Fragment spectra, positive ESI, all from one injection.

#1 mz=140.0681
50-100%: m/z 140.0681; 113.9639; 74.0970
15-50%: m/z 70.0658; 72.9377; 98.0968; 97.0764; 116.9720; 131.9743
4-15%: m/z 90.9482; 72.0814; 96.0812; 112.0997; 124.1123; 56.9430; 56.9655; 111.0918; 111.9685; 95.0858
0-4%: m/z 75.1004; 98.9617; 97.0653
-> Not annotated. Retention 269 s.

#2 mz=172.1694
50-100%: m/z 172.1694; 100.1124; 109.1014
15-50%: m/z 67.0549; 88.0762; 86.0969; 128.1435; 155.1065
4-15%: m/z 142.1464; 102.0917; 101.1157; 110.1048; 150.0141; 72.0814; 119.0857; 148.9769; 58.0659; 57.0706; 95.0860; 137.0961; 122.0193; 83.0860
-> C10H22NO+; most likely C10H21NO as [M+H]+. No structure assigned. Confidence 0.81. Retention 267 s.
Peak assignments: m/z 57.0706 C4H9+ | m/z 58.0659 C3H8N+ | m/z 67.0549 C5H7+ | m/z 72.0814 C4H10N+ | m/z 83.0860 C6H11+ (loss of C4H11NO) | m/z 86.0969 C5H12N+ (loss of C5H10O) | m/z 88.0762 C4H10NO+ (loss of C6H12) | m/z 95.0860 C7H11+ (loss of C3H11NO) | m/z 100.1124 C6H14N+ (loss of C4H8O) | m/z 102.0917 C5H12NO+ (loss of C5H10) | m/z 109.1014 C8H13+ (loss of C2H9NO) | m/z 128.1435 C8H18N+ (loss of C2H4O) | m/z 172.1694 C10H22NO+ precursor

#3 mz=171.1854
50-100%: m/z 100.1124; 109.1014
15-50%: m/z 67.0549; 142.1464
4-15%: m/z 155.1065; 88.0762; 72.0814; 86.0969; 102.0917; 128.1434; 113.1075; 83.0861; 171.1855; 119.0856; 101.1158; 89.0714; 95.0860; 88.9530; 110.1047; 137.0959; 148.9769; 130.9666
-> C10H23N2+; most likely C10H22N2 as [M+H]+. No structure assigned. Confidence 0.84. Retention 266 s.
Peak assignments: m/z 67.0549 C5H7+ | m/z 72.0814 C4H10N+ (loss of C6H13N) | m/z 83.0861 C6H11+ (loss of C4H12N2) | m/z 86.0969 C5H12N+ (loss of C5H11N) | m/z 100.1124 C6H14N+ (loss of C4H9N) | m/z 113.1075 C6H13N2+ (loss of C4H10) | m/z 128.1434 C8H18N+ (loss of C2H5N) | m/z 171.1855 C10H23N2+ precursor

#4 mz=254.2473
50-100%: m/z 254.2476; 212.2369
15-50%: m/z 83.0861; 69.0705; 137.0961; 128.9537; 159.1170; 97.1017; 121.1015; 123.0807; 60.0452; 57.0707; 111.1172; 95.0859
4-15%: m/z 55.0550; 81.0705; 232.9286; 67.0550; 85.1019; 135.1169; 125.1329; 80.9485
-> C16H32NO+; most likely C16H31NO as [M+H]+. No structure assigned. Confidence 0.87. Retention 264 s.
Ranked candidates for C16H31NO [M+H]+: N-[(E)-tetradec-2-enyl]acetamide, CCCCCCCCCCCC=CCNC(C)=O (0.22) | none of these (0.78)
Peak assignments: m/z 55.0550 C4H7+ | m/z 57.0707 C4H9+ | m/z 60.0452 C2H6NO+ | m/z 67.0550 C5H7+ | m/z 69.0705 C5H9+ | m/z 81.0705 C6H9+ | m/z 83.0861 C6H11+ | m/z 85.1019 C6H13+ | m/z 95.0859 C7H11+ | m/z 97.1017 C7H13+ | m/z 111.1172 C8H15+ | m/z 121.1015 C9H13+ | m/z 123.0807 C8H11O+ | m/z 125.1329 C9H17+ | m/z 135.1169 C10H15+ | m/z 137.0961 C9H13O+ | m/z 212.2369 C14H30N+ (loss of C2H2O) | m/z 254.2476 C16H32NO+ precursor

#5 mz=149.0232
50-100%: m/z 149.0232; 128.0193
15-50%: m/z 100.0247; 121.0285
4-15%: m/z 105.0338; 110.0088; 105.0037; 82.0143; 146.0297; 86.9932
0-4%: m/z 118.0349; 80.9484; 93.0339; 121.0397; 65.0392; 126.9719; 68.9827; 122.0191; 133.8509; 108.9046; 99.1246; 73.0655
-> Ion formula C8H5O3+; adduct and structure open. Retention 265 s.

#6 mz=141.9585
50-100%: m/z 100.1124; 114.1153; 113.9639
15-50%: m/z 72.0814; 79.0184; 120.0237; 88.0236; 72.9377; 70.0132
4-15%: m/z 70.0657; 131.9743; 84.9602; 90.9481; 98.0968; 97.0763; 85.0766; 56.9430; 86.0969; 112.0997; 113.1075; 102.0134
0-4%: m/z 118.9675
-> Reads as iron adduct ion (FeC3H4NO2+). This scan alone may not settle the call. Confidence 0.95. Retention 264 s.

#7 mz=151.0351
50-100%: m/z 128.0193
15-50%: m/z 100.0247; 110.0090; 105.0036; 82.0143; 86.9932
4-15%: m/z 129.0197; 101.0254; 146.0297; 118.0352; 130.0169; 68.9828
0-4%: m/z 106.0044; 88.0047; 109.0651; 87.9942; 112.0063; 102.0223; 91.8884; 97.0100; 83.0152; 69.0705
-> Reads as magnesium adduct ion (MgC5H7N2O2+). Confidence 0.79. Retention 264 s.

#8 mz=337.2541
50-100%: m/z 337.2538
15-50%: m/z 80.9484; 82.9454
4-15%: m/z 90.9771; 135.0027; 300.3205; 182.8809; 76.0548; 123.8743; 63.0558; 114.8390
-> Best ion formula, uncertain: C18H35NNaO3+. What was isolated is the M+1 isotope of that ion. Retention 264 s.

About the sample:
MS platform: Q Exactive
Study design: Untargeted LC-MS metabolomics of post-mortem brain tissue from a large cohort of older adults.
Run type: blank
Data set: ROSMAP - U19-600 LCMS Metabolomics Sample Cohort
